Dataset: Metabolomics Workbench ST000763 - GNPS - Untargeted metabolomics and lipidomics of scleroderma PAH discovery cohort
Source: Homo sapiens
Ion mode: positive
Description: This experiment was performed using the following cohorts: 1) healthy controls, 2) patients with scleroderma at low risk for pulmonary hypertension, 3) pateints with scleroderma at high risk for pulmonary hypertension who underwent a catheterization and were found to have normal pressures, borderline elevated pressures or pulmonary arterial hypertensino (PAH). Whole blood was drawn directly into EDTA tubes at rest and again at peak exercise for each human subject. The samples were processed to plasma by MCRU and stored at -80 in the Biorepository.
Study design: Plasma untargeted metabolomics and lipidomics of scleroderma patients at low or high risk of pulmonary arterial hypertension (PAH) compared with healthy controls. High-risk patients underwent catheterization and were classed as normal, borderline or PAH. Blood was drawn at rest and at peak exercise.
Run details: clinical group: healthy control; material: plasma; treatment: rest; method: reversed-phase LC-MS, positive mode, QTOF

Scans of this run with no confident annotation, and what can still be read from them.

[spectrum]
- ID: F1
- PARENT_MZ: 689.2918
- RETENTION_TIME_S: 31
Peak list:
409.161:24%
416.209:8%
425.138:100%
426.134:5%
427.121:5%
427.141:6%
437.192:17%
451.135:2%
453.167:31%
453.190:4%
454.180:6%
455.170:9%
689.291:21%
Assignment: Ranked ion formulas (unconfirmed): C37H46NaO11+ 0.13.

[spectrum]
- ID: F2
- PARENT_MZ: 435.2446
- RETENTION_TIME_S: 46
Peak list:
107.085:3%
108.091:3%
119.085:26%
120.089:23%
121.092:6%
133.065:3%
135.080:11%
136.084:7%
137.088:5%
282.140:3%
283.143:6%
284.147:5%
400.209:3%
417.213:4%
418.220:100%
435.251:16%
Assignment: Losses from the precursor: NH3 to 418.220. Ranked ion formulas (unconfirmed): C21H36N2NaO6+ 0.35.

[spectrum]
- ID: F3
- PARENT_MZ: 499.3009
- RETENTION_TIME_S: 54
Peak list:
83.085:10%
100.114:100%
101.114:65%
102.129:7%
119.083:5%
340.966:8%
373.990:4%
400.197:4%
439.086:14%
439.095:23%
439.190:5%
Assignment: Low-mass fragments fit 102.129 C6H16N+, 83.085 C6H11+.

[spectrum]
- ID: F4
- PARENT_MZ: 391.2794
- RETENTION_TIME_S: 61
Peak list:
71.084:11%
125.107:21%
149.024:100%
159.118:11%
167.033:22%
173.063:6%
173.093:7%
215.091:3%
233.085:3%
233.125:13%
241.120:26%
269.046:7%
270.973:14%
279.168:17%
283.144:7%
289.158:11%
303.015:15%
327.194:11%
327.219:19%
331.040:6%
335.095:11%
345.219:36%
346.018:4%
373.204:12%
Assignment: Low-mass fragments fit 125.107 C7H13N2+, 71.084 C5H11+.

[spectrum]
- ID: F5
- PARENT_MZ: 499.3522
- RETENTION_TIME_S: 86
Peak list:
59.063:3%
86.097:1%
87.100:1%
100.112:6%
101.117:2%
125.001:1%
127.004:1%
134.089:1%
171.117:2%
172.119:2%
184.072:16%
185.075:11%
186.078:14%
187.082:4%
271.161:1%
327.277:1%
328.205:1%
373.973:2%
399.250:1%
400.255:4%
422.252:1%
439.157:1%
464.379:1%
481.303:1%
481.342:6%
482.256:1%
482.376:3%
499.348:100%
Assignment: Losses from the precursor: H2O to 481.342. Low-mass fragments fit 171.117 C13H15+, 100.112 C6H14N+, 86.097 C5H12N+.

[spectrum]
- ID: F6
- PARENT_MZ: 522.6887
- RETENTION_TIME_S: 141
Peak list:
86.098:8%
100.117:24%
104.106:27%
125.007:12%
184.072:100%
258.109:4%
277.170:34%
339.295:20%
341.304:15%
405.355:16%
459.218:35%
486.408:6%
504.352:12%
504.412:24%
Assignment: Low-mass fragments fit 104.106 C5H14NO+, 86.098 C5H12N+.

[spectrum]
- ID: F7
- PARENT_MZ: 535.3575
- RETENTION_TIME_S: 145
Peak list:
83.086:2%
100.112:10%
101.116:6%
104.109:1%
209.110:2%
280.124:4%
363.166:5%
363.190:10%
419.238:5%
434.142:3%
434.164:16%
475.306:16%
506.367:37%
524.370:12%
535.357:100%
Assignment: Low-mass fragments fit 100.112 C6H14N+, 83.086 C6H11+.

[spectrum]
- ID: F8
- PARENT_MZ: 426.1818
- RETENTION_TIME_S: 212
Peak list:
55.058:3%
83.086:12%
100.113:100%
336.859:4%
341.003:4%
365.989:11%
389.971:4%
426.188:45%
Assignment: Low-mass fragments fit 100.113 C6H14N+, 83.086 C6H11+. Ranked ion formulas (unconfirmed): C24H29NO4P+ 0.08.

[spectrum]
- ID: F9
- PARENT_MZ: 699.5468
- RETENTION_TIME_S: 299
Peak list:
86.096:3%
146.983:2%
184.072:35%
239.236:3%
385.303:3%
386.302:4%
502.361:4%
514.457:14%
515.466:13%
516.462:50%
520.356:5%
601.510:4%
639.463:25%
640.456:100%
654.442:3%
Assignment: Best ion formula, uncertain: C39H76N2O6P+.

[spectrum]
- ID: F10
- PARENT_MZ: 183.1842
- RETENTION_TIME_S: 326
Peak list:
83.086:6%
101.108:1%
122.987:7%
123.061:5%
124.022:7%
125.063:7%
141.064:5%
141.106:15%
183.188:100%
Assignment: Low-mass fragments fit 83.086 C6H11+.

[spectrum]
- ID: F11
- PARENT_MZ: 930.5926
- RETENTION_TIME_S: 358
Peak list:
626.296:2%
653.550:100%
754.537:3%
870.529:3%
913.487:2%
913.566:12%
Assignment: Best ion formula, uncertain: C49H87NO13P+. The selected precursor is its M+2 isotope peak.

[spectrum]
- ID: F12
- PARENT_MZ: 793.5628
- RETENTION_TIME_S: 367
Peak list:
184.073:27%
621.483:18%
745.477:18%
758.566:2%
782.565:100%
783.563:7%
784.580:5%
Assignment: Best ion formula, uncertain: C43H83KN2O6P+. This ion alone may not settle the call.

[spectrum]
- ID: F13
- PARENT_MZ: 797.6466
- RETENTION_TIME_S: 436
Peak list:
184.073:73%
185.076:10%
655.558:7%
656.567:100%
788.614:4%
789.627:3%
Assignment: Likely the lipid SM 41:3;O2 (C46H89N2O6P, [M+H]+).
Peaks:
m/z 184.073 C5H15NO4P+

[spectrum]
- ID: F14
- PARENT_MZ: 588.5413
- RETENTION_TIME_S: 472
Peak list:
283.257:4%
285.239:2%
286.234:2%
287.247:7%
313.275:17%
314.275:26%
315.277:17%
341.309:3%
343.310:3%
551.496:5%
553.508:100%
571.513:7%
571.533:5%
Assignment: Losses from the precursor: H2O + NH3 to 553.508. Ranked ion formulas (unconfirmed): C37H70N3O2+ 0.36.

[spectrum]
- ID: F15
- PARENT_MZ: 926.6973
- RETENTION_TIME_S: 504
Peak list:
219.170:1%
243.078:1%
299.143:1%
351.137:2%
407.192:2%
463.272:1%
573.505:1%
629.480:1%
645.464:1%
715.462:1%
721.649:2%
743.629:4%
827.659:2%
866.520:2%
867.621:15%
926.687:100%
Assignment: Likely the lipid PC O-46:6 (C54H98NO7P, [M+Na]+).
Peaks:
m/z 715.462 C40H69NaO7P+
m/z 867.621 C51H89NaO7P+ (C3H9N lost)

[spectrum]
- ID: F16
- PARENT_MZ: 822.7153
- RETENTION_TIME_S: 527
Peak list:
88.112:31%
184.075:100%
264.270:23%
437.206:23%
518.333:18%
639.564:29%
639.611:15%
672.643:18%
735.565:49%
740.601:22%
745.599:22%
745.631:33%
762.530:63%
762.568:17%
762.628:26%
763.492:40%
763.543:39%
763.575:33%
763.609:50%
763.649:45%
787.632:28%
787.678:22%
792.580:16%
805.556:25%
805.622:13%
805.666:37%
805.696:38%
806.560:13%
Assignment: Losses from the precursor: H2O + NH3 to 787.678. Low-mass fragments fit 88.112 C5H14N+.

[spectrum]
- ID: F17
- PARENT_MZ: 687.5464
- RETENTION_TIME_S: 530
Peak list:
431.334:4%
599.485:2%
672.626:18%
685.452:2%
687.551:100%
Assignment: Best ion formula, uncertain: C41H76NaO6+. This ion alone may not settle the call.

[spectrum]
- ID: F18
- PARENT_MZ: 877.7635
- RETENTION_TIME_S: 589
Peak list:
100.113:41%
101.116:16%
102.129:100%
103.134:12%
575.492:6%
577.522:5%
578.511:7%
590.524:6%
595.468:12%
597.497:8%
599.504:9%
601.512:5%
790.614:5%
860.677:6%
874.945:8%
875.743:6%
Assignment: Low-mass fragments fit 102.129 C6H16N+, 100.113 C6H14N+.

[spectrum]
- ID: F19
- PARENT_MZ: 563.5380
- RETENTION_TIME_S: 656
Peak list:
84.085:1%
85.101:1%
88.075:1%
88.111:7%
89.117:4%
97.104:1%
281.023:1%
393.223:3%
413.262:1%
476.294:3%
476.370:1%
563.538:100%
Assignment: Low-mass fragments fit 88.111 C5H14N+, 88.075 C4H10NO+, 85.101 C6H13+.
